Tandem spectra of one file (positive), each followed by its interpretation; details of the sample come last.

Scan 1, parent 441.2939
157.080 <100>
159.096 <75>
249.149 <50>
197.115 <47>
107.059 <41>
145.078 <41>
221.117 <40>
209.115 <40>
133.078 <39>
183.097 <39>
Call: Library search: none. Formula: undetermined. RT = 3.9 min

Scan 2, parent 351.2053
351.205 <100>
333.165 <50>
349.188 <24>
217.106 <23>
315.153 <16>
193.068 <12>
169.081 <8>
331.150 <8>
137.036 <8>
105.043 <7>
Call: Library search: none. Formula: undetermined. RT = 4.0 min

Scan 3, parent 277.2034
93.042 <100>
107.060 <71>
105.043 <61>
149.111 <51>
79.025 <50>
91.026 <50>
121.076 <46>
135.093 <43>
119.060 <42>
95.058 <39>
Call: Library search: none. Formula: undetermined. Small ions: 121.076 C7H9N2+, 119.060 C7H7N2+, 107.060 C6H7N2+. RT = 4.0 min

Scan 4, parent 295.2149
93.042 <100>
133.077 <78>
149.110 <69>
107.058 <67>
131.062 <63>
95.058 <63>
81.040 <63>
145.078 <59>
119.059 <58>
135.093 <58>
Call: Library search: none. Formula: undetermined. RT = 4.0 min

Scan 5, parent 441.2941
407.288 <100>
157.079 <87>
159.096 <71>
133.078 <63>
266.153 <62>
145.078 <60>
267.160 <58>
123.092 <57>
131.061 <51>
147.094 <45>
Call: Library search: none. Formula: undetermined. Small ions: 123.092 C7H11N2+. RT = 4.1 min

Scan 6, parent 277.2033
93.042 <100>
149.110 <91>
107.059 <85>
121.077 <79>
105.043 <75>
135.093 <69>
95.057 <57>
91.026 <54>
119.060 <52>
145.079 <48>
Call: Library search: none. Formula: undetermined. Small ions: 119.060 C7H7N2+. RT = 4.1 min

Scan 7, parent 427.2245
427.224 <100> precursor
409.213 <25> C24H29N2O4+ (loss of H2O)
293.234 <13>
381.218 <6> C23H29N2O3+ (loss of CH2O2)
254.198 <6>
365.222 <6> C23H29N2O2+ (loss of CH2O3)
410.216 <5>
159.096 <4>
294.237 <2>
311.181 <2>
Call: Ion formula probably C24H31N2O5+. RT = 4.1 min

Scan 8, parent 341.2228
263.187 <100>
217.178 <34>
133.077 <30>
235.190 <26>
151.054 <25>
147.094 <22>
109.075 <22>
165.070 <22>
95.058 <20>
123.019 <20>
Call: Ion C21H29N2O2+, likely [M+H]+ of C21H28N2O2; structure open. RT = 4.1 min

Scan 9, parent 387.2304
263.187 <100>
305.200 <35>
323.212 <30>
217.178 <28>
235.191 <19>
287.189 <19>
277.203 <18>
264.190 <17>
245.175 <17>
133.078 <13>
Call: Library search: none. Formula: undetermined. RT = 4.1 min

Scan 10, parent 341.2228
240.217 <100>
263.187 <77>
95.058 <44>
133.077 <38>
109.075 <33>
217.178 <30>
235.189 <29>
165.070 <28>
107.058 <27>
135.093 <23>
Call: Ion C21H29N2O2+, likely [M+H]+ of C21H28N2O2; structure open. Much of the strong signal is not assigned to this ion. RT = 4.1 min

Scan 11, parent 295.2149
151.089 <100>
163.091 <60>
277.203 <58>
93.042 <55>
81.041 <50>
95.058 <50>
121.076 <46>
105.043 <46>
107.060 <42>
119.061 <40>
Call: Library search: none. Formula: undetermined. Mass differences fit H2O to 277.203. Small ions: 121.076 C7H9N2+, 119.061 C7H7N2+, 107.060 C6H7N2+. RT = 4.2 min

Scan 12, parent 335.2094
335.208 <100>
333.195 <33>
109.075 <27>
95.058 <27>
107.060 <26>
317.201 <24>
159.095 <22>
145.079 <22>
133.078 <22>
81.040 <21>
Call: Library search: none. Formula: undetermined. Small ions: 107.060 C6H7N2+. RT = 4.2 min

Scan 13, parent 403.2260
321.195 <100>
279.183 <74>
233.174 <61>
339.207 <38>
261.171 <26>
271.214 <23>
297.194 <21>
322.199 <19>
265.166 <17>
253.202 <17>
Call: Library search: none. Formula: undetermined. RT = 4.2 min

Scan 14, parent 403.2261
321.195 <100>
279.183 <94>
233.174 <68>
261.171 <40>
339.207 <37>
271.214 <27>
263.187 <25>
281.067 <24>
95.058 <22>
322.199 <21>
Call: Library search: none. Formula: undetermined. RT = 4.2 min

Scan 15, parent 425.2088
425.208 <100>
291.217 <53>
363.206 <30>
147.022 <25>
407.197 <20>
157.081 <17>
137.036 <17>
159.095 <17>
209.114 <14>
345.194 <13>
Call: Ion formula probably C24H29N2O5+. This scan alone may not settle the call. RT = 4.2 min

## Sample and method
Organism: Pycnoporellus fulgens
MS platform: impact HD
Study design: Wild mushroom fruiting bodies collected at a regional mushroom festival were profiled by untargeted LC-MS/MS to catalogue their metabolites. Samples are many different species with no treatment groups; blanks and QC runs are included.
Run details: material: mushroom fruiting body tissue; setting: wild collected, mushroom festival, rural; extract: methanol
Title: Mount Pisgah Mushrooms 2019 Samples
